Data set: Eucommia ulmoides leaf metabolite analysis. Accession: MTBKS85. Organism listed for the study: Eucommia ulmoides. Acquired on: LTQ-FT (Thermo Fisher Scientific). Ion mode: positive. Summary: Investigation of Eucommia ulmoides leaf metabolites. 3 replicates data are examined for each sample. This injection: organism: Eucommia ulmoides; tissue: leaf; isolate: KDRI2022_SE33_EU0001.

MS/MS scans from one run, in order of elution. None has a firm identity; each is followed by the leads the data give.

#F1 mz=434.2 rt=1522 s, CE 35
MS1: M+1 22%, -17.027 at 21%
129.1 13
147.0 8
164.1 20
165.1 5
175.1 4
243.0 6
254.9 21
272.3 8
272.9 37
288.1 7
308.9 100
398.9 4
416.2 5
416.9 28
Best ion formula, uncertain: C19H32NO10+. The call may need more than this one scan.

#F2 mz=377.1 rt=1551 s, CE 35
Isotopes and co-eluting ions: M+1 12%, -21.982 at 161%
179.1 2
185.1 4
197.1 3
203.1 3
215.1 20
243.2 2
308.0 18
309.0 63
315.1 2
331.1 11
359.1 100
Best ion formula, uncertain: C16H18NaO9+. The call may need more than this one scan.

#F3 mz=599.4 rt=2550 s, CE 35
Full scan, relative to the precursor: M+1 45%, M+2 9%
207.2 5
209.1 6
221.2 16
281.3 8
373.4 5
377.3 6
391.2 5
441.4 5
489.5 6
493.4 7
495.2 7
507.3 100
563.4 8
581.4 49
Best ion formula, uncertain: C40H55O4+. The call may need more than this one scan.

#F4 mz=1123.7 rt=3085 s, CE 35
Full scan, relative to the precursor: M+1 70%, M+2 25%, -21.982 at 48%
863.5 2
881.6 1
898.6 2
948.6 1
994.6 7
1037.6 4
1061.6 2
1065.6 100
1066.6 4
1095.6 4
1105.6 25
Best ion formula, uncertain: C60H92N8NaO11+. Another ion of the same compound would help confirm this.

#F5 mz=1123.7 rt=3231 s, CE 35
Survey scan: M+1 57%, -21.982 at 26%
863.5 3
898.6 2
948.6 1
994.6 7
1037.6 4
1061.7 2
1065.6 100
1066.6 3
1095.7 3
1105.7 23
Tentatively Aureobasidin A, CCC(C)C1NC(=O)C2CCCN2C(=O)C(Cc2ccccc2)N(C)C(=O)C(Cc2ccccc2)NC(=O)C(C(C)C)N(C)C(=O)C(C(C)CC)OC(=O)C(C(C)(C)O)N(C)C(=O)C(CC(C)C)NC(=O)C(C(C)C)N(C)C1=O or a related isomer (C60H92N8O11, [M+Na]+). Class: Peptidomimetics. Another ion of the same compound would help confirm this. Estimated probability 0.52.
